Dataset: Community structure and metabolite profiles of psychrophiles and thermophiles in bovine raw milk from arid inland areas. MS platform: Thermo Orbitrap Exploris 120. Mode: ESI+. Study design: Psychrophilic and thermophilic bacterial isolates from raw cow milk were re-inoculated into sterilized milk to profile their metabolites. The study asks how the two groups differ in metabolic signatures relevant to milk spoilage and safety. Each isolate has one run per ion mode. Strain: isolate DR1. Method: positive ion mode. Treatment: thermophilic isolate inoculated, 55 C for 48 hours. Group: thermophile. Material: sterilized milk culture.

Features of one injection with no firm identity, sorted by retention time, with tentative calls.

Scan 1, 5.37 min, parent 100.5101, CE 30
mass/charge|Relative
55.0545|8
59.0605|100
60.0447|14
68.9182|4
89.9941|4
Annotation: Not annotated. The spectrum may be mixed.

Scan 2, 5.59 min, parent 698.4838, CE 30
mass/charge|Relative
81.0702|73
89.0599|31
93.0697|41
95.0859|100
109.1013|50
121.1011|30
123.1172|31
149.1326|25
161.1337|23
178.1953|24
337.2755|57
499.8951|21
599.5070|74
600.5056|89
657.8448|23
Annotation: A weak lead: PA 36:4, C39H69O8P, [M+H]+. What was isolated is the M+1 isotope of that ion. Estimated probability 0.53.

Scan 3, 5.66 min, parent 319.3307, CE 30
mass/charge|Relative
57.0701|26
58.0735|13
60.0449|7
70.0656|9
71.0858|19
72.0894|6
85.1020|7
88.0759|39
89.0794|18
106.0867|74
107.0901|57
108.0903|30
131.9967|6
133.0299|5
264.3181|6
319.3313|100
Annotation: Low-mass fragments fit 106.0867 C4H12NO2+, 88.0759 C4H10NO+, 71.0858 C5H11+, 70.0656 C4H8N+, 60.0449 C2H6NO+, 57.0701 C4H9+.

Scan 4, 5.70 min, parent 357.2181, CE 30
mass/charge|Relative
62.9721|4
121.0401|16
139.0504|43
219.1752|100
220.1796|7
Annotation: Formula candidates: C21H29N2O3+ (81% of fragment height). Assuming C21H29N2O3+: assigned ions: 219.1752 C15H23O+, 139.0504 C6H7N2O2+, 121.0401 C6H5N2O+.

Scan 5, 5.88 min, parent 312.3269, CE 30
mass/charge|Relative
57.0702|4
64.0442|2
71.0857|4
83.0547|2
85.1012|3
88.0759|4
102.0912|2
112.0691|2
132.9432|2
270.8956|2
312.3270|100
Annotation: Tentatively 4-hexadecylmorpholine, CCCCCCCCCCCCCCCCN1CCOCC1 or a related isomer (C20H41NO, [M+H]+). Estimated probability 0.65.
Chance of each structure for C20H41NO [M+H]+: 4-hexadecylmorpholine, CCCCCCCCCCCCCCCCN1CCOCC1, p=65% | not listed, p=35%
Fragment ions: 312.3270 = precursor | 102.0912 = C5H12NO+ | 88.0759 = C4H10NO+ | 85.1012 = C6H13+ | 71.0857 = C5H11+ | 57.0702 = C4H9+

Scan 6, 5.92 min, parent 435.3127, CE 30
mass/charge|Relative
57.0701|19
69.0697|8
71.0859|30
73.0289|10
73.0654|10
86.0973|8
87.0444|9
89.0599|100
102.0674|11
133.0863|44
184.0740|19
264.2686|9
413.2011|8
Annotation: Low-mass fragments fit 133.0863 C6H13O3+, 89.0599 C4H9O2+, 87.0444 C4H7O2+, 73.0654 C4H9O+, 73.0289 C3H5O2+, 71.0859 C5H11+, 69.0697 C5H9+, 57.0701 C4H9+.

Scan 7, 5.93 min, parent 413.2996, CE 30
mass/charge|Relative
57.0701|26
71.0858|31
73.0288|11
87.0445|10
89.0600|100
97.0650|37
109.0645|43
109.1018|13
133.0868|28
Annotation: Low-mass fragments fit 109.1018 C8H13+, 97.0650 C6H9O+, 89.0600 C4H9O2+, 87.0445 C4H7O2+, 73.0288 C3H5O2+, 71.0858 C5H11+, 57.0701 C4H9+.

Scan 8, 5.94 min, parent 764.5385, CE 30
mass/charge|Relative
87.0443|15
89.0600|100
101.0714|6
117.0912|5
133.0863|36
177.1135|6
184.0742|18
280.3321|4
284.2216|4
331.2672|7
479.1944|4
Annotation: Best ion formula, uncertain: C36H78NO15+. Likely class: Organooxygen compounds. Estimated probability 0.65.
Chance of each structure for C36H74O15 [M+NH4]+: CCCCCCCCOCCOCCOCCOCCOCCOCCOCCOCCOCCOCCOCCOCCOCCOCCO, p=43% | not listed, p=57%
Fragment ions: 184.0742 = C9H12O4+• | 177.1135 = C8H17O4+ | 133.0863 = C6H13O3+ | 117.0912 = C6H13O2+ | 89.0600 = C4H9O2+ | 87.0443 = C4H7O2+
